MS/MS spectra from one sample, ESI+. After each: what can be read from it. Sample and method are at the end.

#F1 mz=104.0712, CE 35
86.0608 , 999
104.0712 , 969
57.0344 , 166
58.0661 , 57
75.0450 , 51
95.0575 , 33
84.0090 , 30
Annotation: Tentatively 3-aminoisobutanoic acid, CC(CN)C(=O)O or a related isomer (C4H9NO2, [M+H]+). Elutes at 3.5 min.
Fragment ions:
- 57.0344 C3H5O+
- 58.0661 C3H8N+
- 75.0450 C3H7O2+
- 86.0608 C4H8NO+
- 104.0712 precursor
Possible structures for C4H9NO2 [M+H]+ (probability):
- 3-aminoisobutanoic acid, CC(CN)C(=O)O: 40%
- something else: 60%

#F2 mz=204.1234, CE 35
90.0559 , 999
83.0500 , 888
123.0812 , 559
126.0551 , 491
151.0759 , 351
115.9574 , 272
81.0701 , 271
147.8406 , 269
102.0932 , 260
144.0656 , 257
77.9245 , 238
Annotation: Tentative composition C9H18NO4+. Elutes at 3.5 min.
Fragment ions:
- 81.0701 C6H9+
- 83.0500 C5H7O+
- 90.0559 C3H8NO2+
- 123.0812 C8H11O+
- 126.0551 C6H8NO2+
- 144.0656 C6H10NO3+
- 151.0759 C9H11O2+

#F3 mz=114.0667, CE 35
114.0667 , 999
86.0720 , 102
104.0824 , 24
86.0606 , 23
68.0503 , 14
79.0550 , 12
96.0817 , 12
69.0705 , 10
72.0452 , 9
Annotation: Tentatively Creatinine, CN1CC(=O)NC1=N or a related isomer (C4H7N3O, [M+H]+). Likely class: Carboxylic acids and derivatives. Elutes at 3.7 min.
Fragment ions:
- 72.0452 C3H6NO+
- 86.0720 C3H8N3+
- 114.0667 precursor
Possible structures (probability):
- Creatinine, CN1CC(=O)NC1=N as [M+H]+: 26%
- Creatine, CN(CC(=O)O)C(=N)N as [M+H-H2O]+: 7%
- something else: 67%

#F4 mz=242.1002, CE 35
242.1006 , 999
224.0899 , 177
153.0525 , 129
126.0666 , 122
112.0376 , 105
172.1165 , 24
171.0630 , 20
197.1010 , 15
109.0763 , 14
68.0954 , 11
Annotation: [M+Na]+ of C9H17NO5; best candidate, uncertain: pantothenic acid, CC(C)(CO)C(O)C(=O)NCCC(=O)O. Elutes at 3.8 min.
Fragment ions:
- 112.0376 C3H7NNaO2+
- 153.0525 C6H10NaO3+
- 171.0630 C6H12NaO4+
- 224.0899 C9H15NNaO4+
- 242.1006 precursor
Possible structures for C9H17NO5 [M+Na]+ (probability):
- pantothenic acid, CC(C)(CO)C(O)C(=O)NCCC(=O)O: 60%
- CC(C)(CO)C(O)C(=O)OCCC(N)=O: 7%
- 3-[(2,4-dihydroxy-4-methylpentanoyl)amino]propanoic acid, CC(C)(O)CC(O)C(=O)NCCC(=O)O: 5%
- 2-[(2,4-dihydroxy-3,3-dimethylbutanoyl)amino]propanoic acid, CC(NC(=O)C(O)C(C)(C)CO)C(=O)O: 3%
- something else: 25%

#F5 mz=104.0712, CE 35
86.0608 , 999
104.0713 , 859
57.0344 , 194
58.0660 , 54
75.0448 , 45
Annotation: Tentatively 3-aminoisobutanoic acid, CC(CN)C(=O)O or a related isomer (C4H9NO2, [M+H]+). Elutes at 4.2 min.
Fragment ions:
- 57.0344 C3H5O+
- 58.0660 C3H8N+
- 75.0448 C3H7O2+
- 86.0608 C4H8NO+
- 104.0713 precursor
Possible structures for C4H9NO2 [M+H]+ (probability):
- 3-aminoisobutanoic acid, CC(CN)C(=O)O: 40%
- something else: 60%

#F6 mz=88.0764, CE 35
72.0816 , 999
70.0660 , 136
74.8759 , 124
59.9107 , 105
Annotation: C4H10NO+; most likely C4H9NO as [M+H]+. No structure assigned. Elutes at 4.3 min.

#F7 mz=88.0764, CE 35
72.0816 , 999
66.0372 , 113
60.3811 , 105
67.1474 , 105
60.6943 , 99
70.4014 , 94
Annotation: Tentative composition C4H10NO+. Elutes at 3.6 min.

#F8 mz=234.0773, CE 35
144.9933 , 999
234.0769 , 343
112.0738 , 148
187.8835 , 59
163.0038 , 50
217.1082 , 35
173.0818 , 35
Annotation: C7H17NNaO4S+; most likely C7H17NO4S as [M+Na]+. No structure assigned. Likely class: Organic sulfonic acids and derivatives. Elutes at 4.3 min.
Fragment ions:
- 112.0738 C4H11NNaO+
- 144.9933 C3H6NaO3S+
- 163.0038 C3H8NaO4S+
- 234.0769 precursor
Possible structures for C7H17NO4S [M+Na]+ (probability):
- C[N+](C)(CCO)CCCS(=O)(=O)[O-]: 33%
- something else: 67%

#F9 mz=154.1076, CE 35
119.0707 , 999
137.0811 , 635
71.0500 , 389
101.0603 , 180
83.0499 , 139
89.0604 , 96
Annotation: Likely Pentaerythritol, OCC(CO)(CO)CO (C5H12O4, [M+NH4]+). Likely class: Organooxygen compounds. Elutes at 4.2 min.
Fragment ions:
- 71.0500 C4H7O+
- 83.0499 C5H7O+
- 89.0604 C4H9O2+
- 101.0603 C5H9O2+
- 119.0707 C5H11O3+
- 137.0811 C5H13O4+
Possible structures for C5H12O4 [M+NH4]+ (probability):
- Pentaerythritol, OCC(CO)(CO)CO: 74%
- 2-Methylerythritol, CC(O)(CO)C(O)CO: 3%
- something else: 23%

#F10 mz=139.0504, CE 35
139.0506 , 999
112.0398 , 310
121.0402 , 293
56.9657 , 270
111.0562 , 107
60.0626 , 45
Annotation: C6H7N2O2+; most likely C6H6N2O2 as [M+H]+. No structure assigned. Elutes at 3.9 min.
Fragment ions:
- 111.0562 C5H7N2O+
- 112.0398 C5H6NO2+
- 121.0402 C6H5N2O+
- 139.0506 precursor
Possible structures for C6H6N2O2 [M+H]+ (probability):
- 2-aminonicotinic acid, Nc1ncccc1C(=O)O: 25%
- 5H-1,3-diazepine-6-carboxylic acid, O=C(O)C1=CN=CN=CC1: 5%
- something else: 70%

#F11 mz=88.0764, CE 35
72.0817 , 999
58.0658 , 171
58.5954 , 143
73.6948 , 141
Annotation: Ion formula C4H10NO+; adduct and structure open. This scan alone may not settle the call. Elutes at 4.0 min.

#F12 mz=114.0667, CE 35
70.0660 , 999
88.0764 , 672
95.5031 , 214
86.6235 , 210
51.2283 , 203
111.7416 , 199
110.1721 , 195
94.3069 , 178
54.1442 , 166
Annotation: C4H8N3O+; most likely C4H7N3O as [M+H]+. No structure assigned. Some main peaks are unassigned, so the spectrum may be mixed. Elutes at 4.0 min.

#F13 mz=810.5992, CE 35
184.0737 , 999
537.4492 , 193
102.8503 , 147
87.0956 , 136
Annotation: C46H85NO8P+; most likely C46H84NO8P as [M+H]+. No structure assigned. Likely class: Glycerophospholipids. Elutes at 4.1 min.
Fragment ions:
- 184.0737 C5H15NO4P+

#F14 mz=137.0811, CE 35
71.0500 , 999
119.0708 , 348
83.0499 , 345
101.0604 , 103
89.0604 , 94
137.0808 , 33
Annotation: Likely Pentaerythritol, OCC(CO)(CO)CO (C5H12O4, [M+H]+). Likely class: Organooxygen compounds. Elutes at 4.1 min.
Fragment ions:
- 71.0500 C4H7O+
- 83.0499 C5H7O+
- 89.0604 C4H9O2+
- 101.0604 C5H9O2+
- 119.0708 C5H11O3+
- 137.0808 precursor
Possible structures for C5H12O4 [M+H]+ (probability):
- Pentaerythritol, OCC(CO)(CO)CO: 73%
- 2-Methylerythritol, CC(O)(CO)C(O)CO: 4%
- something else: 23%

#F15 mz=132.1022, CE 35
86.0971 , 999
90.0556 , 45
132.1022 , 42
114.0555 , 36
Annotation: C6H14NO2+; most likely C6H13NO2 as [M+H]+. No structure assigned. Likely class: Carboxylic acids and derivatives. Elutes at 4.2 min.
Fragment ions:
- 86.0971 C5H12N+
- 90.0556 C3H8NO2+
- 132.1022 precursor
Possible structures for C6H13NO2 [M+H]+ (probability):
- Isoleucine, CCC(C)C(N)C(=O)O: 18%
- Leucine, CC(C)CC(N)C(=O)O: 6%
- 2-(propylamino)propanoic acid, CCCNC(C)C(=O)O: 3%
- something else: 73%

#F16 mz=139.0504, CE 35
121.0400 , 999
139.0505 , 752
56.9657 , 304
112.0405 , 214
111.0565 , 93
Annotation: C6H7N2O2+; most likely C6H6N2O2 as [M+H]+. No structure assigned. Elutes at 3.6 min.
Fragment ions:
- 111.0565 C5H7N2O+
- 112.0405 C5H6NO2+
- 121.0400 C6H5N2O+
- 139.0505 precursor
Possible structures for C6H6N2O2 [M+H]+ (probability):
- 2-aminonicotinic acid, Nc1ncccc1C(=O)O: 25%
- 5H-1,3-diazepine-6-carboxylic acid, O=C(O)C1=CN=CN=CC1: 5%
- something else: 70%

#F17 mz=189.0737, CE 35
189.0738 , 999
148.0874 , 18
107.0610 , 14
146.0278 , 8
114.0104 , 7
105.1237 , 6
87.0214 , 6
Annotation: Ion formula C6H14NaO5+; adduct and structure open. This ion alone may not settle the call. Elutes at 4.1 min.

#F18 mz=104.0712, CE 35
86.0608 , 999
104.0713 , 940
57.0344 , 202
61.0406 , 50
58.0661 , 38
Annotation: Tentatively 3-aminoisobutanoic acid, CC(CN)C(=O)O or a related isomer (C4H9NO2, [M+H]+). Elutes at 3.8 min.
Fragment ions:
- 57.0344 C3H5O+
- 86.0608 C4H8NO+
- 104.0713 precursor
Possible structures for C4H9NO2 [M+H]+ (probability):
- 3-aminoisobutanoic acid, CC(CN)C(=O)O: 40%
- something else: 60%

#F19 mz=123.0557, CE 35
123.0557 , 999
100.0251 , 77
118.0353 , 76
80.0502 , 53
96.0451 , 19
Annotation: Tentative composition C6H7N2O+. Elutes at 3.6 min.

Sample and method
Organism or sample type: Mus musculus
Instrument: Thermo Q Exactive Orbitrap
Treatment: 13C-glucose infusion of dam for 3 hours
Health: diabetic pregnancy (hyperglycemic)
Time: embryonic day 12
Genotype: Akita diabetic dam
Material: fetal heart
Title: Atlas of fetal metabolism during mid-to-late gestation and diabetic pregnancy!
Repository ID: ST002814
